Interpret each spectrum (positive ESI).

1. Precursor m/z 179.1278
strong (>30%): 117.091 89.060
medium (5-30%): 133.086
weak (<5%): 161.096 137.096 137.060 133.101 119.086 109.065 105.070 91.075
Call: [M+H]+ of C8H18O4; a weak lead is 2-[2-(2-Ethoxyethoxy)ethoxy]ethanol, CCOCCOCCOCCO or something close to it. Likely class: Organooxygen compounds. tR 179 s.
Fragment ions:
  m/z 117.091 C6H13O2+
  m/z 89.060 C4H9O2+
Ranked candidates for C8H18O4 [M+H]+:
  2-[2-(2-Ethoxyethoxy)ethoxy]ethanol, CCOCCOCCOCCO 28%
  other 72%

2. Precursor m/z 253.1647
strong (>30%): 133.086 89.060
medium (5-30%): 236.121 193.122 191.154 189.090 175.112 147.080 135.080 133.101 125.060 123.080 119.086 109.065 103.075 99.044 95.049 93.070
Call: Best ion formula, uncertain: C11H25O6+. The call may need more than this one scan. tR 185 s.
Fragment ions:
  m/z 125.060 C7H9O2+
  m/z 119.086 C9H11+
  m/z 109.065 C7H9O+
  m/z 103.075 C5H11O2+
  m/z 99.044 C5H7O2+
  m/z 95.049 C6H7O+
  m/z 93.070 C7H9+
  m/z 89.060 C4H9O2+

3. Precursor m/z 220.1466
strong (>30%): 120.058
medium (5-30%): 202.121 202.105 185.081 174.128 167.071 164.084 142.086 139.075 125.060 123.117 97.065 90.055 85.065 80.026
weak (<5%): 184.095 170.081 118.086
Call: Likely formula C11H22ClNO ([M+H]+, ion C11H23ClNO+). A better scan would help confirm this. tR 108 s.
Fragment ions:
  m/z 164.084 C7H15ClNO+
  m/z 123.117 C9H15+
  m/z 120.058 C5H11ClN+
  m/z 97.065 C6H9O+
  m/z 85.065 C5H9O+
  m/z 80.026 C2H7ClN+
Ranked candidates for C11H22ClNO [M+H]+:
  CC1(C)CC(O)CC(C)(C)N1CCCl (in silico) 13%
  other 87%

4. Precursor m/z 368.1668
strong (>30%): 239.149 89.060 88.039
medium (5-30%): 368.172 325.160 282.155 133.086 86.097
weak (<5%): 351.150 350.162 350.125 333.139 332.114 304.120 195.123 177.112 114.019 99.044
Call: Tentative formulas, best first: C13H26N3O9+ (80% of fragment height). Assuming C13H26N3O9+: fragments: 325.160 C12H25N2O8+, 282.155 C11H24NO7+, 239.149 C10H23O6+, 89.060 C4H9O2+, 88.039 C3H6NO2+, 86.097 C5H12N+. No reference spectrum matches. tR 207 s.

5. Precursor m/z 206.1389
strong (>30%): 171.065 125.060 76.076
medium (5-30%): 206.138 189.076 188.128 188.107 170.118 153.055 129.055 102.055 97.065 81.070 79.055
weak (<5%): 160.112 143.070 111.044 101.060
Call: Composition C9H20NO4+; not identified further. tR 106 s.
Fragment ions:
  m/z 206.138 C9H20NO4+ (precursor)
  m/z 188.128 C9H18NO3+
  m/z 170.118 C9H16NO2+
  m/z 143.070 C7H11O3+
  m/z 129.055 C6H9O3+
  m/z 125.060 C7H9O2+
  m/z 111.044 C6H7O2+
  m/z 102.055 C4H8NO2+
  m/z 101.060 C5H9O2+
  m/z 97.065 C6H9O+
  m/z 81.070 C6H9+
  m/z 79.055 C6H7+
  m/z 76.076 C3H10NO+

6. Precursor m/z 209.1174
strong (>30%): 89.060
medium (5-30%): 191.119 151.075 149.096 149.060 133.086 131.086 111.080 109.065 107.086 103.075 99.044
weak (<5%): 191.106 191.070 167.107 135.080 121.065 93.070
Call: Composition C12H17O3+; not identified further. A better scan would help confirm this. tR 156 s.
Fragment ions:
  m/z 191.106 C12H15O2+
  m/z 167.107 C10H15O2+
  m/z 151.075 C9H11O2+
  m/z 149.060 C9H9O2+
  m/z 131.086 C10H11+
  m/z 121.065 C8H9O+
  m/z 111.080 C7H11O+
  m/z 109.065 C7H9O+
  m/z 107.086 C8H11+
  m/z 103.075 C5H11O2+
  m/z 99.044 C5H7O2+
  m/z 93.070 C7H9+

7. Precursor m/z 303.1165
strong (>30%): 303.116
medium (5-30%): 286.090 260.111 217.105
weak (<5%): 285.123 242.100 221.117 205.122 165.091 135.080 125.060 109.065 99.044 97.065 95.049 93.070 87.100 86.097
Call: Likely formula C10H20N2O7 ([M+Na]+, ion C10H20N2NaO7+). This ion alone may not settle the call. tR 164 s.
Fragment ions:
  m/z 303.116 C10H20N2NaO7+ (precursor)
  m/z 286.090 C10H17NNaO7+
  m/z 260.111 C9H19NNaO6+
  m/z 242.100 C9H17NNaO5+
  m/z 217.105 C8H18NaO5+
  m/z 109.065 C7H9O+
  m/z 99.044 C5H7O2+
  m/z 95.049 C6H7O+
  m/z 86.097 C5H12N+

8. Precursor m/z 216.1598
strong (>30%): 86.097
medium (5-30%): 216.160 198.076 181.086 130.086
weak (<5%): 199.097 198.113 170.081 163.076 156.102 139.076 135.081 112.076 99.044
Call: Likely formula C11H21NO3 ([M+H]+, ion C11H22NO3+). tR 121 s.
Fragment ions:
  m/z 216.160 C11H22NO3+ (precursor)
  m/z 130.086 C6H12NO2+
  m/z 86.097 C5H12N+
Ranked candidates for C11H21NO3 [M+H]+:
  CC(=O)CC(C)NC(CC(C)C)C(=O)O 8%
  Ethyl 3-(N-butylacetamido)propionate, CCCCN(CCC(=O)OCC)C(C)=O 5%
  4-methyl-2-(pentanoylamino)pentanoic acid, CCCCC(=O)NC(CC(C)C)C(=O)O (in silico) 3%
  other 84%

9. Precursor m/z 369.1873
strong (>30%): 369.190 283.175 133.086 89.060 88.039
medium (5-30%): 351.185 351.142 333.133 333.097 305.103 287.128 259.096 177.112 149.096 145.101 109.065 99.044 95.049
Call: By mass alone: 145.101 C11H13+, 109.065 C7H9O+, 99.044 C5H7O2+, 95.049 C6H7O+, 89.060 C4H9O2+, 88.039 C3H6NO2+. Often a marker: 89.060 (polyethylene glycol unit); isomers are possible. Tentative formulas, best first: C14H29N2O9+ (63% of fragment height). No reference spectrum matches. tR 213 s.

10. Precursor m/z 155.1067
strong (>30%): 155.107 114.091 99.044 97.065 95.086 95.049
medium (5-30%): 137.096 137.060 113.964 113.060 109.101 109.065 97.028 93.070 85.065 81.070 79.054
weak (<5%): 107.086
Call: Likely formula C9H14O2 ([M+H]+, ion C9H15O2+). tR 162 s.
Fragment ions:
  m/z 155.107 C9H15O2+ (precursor)
  m/z 137.096 C9H13O+
  m/z 113.060 C6H9O2+
  m/z 109.101 C8H13+
  m/z 109.065 C7H9O+
  m/z 99.044 C5H7O2+
  m/z 97.065 C6H9O+
  m/z 97.028 C5H5O2+
  m/z 95.086 C7H11+
  m/z 95.049 C6H7O+
  m/z 93.070 C7H9+
  m/z 85.065 C5H9O+
  m/z 81.070 C6H9+
  m/z 79.054 C6H7+

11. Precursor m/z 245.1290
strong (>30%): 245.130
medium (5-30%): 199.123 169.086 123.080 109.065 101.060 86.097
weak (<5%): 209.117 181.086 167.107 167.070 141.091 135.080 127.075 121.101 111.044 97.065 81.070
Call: Best ion formula, uncertain: C14H17N2O2+. tR 206 s.
Fragment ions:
  m/z 245.130 C14H17N2O2+ (precursor)
  m/z 199.123 C13H15N2+
  m/z 167.107 C10H15O2+
  m/z 141.091 C8H13O2+
  m/z 127.075 C7H11O2+
  m/z 111.044 C6H7O2+
  m/z 109.065 C7H9O+
  m/z 101.060 C5H9O2+
  m/z 97.065 C6H9O+
  m/z 86.097 C5H12N+
  m/z 81.070 C6H9+

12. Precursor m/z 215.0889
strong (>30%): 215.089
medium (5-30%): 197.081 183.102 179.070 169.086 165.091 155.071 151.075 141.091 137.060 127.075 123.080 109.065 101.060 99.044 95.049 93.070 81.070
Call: Best ion formula, uncertain: C8H16NaO5+. The call may need more than this one scan. tR 162 s.
Fragment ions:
  m/z 215.089 C8H16NaO5+ (precursor)
  m/z 155.071 C8H11O3+
  m/z 141.091 C8H13O2+
  m/z 137.060 C8H9O2+
  m/z 127.075 C7H11O2+
  m/z 109.065 C7H9O+
  m/z 101.060 C5H9O2+
  m/z 99.044 C5H7O2+
  m/z 95.049 C6H7O+
  m/z 93.070 C7H9+
  m/z 81.070 C6H9+

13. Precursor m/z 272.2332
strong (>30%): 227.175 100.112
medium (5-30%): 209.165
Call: Losses from the precursor: C2H7N to 227.175. By mass alone: 100.112 C6H14N+. Tentative formulas, best first: C14H30N3O2+ (100% of fragment height). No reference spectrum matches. tR 175 s.

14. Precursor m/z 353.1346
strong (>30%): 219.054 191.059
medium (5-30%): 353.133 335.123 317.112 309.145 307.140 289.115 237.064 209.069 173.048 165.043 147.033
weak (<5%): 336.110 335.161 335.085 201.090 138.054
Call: Likely metal adduct ion. tR 140 s.

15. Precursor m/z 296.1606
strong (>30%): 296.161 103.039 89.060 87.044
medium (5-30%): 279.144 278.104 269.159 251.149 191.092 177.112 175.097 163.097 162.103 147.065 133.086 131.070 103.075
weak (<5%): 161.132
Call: By mass alone: 163.097 C7H15O4+, 162.103 C9H12N3+, 161.132 C12H17+, 147.065 C6H11O4+, 131.070 C6H11O3+, 103.075 C5H11O2+, 103.039 C4H7O3+, 89.060 C4H9O2+, 87.044 C4H7O2+. Often a marker: 89.060 (polyethylene glycol unit); isomers are possible. Tentative formulas, best first: C14H22N3O4+ (73% of fragment height). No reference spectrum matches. tR 220 s.

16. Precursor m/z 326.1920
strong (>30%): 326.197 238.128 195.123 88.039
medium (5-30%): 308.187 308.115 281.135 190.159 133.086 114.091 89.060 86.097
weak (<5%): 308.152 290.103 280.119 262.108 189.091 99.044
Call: By mass alone: 114.091 C6H12NO+, 89.060 C4H9O2+, 88.039 C3H6NO2+, 86.097 C5H12N+. Formula: undetermined. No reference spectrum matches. tR 161 s.

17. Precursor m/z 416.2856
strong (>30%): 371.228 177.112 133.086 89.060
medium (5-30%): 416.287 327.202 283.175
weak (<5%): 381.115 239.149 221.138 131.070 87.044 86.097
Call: Likely formula C18H38O9 ([M+NH4]+, ion C18H42NO9+). Likely class: Organooxygen compounds. tR 217 s.
Fragment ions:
  m/z 416.287 C18H42NO9+ (precursor)
  m/z 371.228 C16H35O9+
  m/z 327.202 C14H31O8+
  m/z 283.175 C12H27O7+
  m/z 221.138 C10H21O5+
  m/z 177.112 C8H17O4+
  m/z 89.060 C4H9O2+
Ranked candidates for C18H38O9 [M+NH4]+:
  3,6,9,12,15,18,21,24-octaoxahexacosan-1-ol, CCOCCOCCOCCOCCOCCOCCOCCOCCO 41%
  other 59%

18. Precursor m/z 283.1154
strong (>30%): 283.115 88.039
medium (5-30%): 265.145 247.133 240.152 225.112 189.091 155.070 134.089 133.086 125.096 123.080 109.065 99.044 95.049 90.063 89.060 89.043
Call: Best ion formula, uncertain: C12H20NaO6+. This ion alone may not settle the call. tR 169 s.
Fragment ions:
  m/z 283.115 C12H20NaO6+ (precursor)
  m/z 225.112 C12H17O4+
  m/z 189.091 C12H13O2+
  m/z 155.070 C8H11O3+
  m/z 125.096 C8H13O+
  m/z 109.065 C7H9O+
  m/z 99.044 C5H7O2+
  m/z 95.049 C6H7O+
  m/z 89.060 C4H9O2+

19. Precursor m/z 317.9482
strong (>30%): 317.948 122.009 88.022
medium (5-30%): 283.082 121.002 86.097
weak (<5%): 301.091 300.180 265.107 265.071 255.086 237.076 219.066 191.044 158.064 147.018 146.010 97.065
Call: By mass alone: 86.097 C5H12N+. Formula: undetermined. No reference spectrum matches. tR 104 s.

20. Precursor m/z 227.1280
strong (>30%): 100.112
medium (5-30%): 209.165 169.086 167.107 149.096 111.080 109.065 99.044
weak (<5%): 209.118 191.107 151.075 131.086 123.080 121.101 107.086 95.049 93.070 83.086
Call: Likely formula C12H18O4 ([M+H]+, ion C12H19O4+). Much of the strong signal is not assigned to this ion. tR 186 s.

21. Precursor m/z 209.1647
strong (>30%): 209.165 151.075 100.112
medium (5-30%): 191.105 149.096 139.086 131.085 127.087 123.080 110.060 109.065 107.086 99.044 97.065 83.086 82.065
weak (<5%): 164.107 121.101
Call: Likely formula C12H20N2O ([M+H]+, ion C12H21N2O+). tR 175 s.
Fragment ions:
  m/z 209.165 C12H21N2O+ (precursor)
  m/z 164.107 C10H14NO+
  m/z 139.086 C7H11N2O+
  m/z 131.085 C10H11+
  m/z 127.087 C6H11N2O+
  m/z 110.060 C6H8NO+
  m/z 109.065 C7H9O+
  m/z 107.086 C8H11+
  m/z 100.112 C6H14N+
  m/z 97.065 C6H9O+
  m/z 83.086 C6H11+
  m/z 82.065 C5H8N+

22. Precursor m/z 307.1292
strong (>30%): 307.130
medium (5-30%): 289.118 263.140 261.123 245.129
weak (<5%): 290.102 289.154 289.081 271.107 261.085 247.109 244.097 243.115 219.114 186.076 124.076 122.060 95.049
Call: Composition C15H19N2O5+; not identified further. A better scan would help confirm this. tR 132 s.
Fragment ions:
  m/z 307.130 C15H19N2O5+ (precursor)
  m/z 290.102 C15H16NO5+
  m/z 289.118 C15H17N2O4+
  m/z 271.107 C15H15N2O3+
  m/z 263.140 C14H19N2O3+
  m/z 261.123 C14H17N2O3+
  m/z 247.109 C13H15N2O3+
  m/z 245.129 C14H17N2O2+
  m/z 244.097 C14H14NO3+
  m/z 186.076 C8H12NO4+
  m/z 124.076 C7H10NO+
  m/z 122.060 C7H8NO+
  m/z 95.049 C6H7O+

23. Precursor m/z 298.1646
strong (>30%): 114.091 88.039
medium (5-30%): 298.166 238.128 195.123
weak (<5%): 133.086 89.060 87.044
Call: Best ion formula, uncertain: C15H24NO5+. tR 159 s.
Fragment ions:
  m/z 298.166 C15H24NO5+ (precursor)
  m/z 195.123 C8H19O5+
  m/z 114.091 C6H12NO+
  m/z 88.039 C3H6NO2+

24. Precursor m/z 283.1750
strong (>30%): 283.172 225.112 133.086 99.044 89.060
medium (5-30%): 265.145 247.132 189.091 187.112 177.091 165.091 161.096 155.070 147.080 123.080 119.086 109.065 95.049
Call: [M+H]+ of C12H26O7; a weak lead is Hexaethylene glycol, OCCOCCOCCOCCOCCOCCO or something close to it. tR 179 s.
Fragment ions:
  m/z 165.091 C10H13O2+
  m/z 155.070 C8H11O3+
  m/z 147.080 C10H11O+
  m/z 119.086 C9H11+
  m/z 109.065 C7H9O+
  m/z 99.044 C5H7O2+
  m/z 95.049 C6H7O+
  m/z 89.060 C4H9O2+
Ranked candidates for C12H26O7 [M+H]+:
  Hexaethylene glycol, OCCOCCOCCOCCOCCOCCO 17%
  other 83%

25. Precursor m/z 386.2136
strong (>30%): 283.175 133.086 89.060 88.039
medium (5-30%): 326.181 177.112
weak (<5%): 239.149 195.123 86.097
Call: By mass alone: 89.060 C4H9O2+, 88.039 C3H6NO2+. Often a marker: 89.060 (polyethylene glycol unit); isomers are possible. Formula: undetermined. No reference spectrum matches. tR 211 s.

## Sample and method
Source given for the study: environmental samples
Instrument: Q Exactive
Preparation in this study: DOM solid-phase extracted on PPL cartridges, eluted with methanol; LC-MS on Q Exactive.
Extract: PPL solid-phase extraction, methanol
Setting: water depth 2 m
Material: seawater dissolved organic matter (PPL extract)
Data set: DOM - Patagonia Fjord
MassIVE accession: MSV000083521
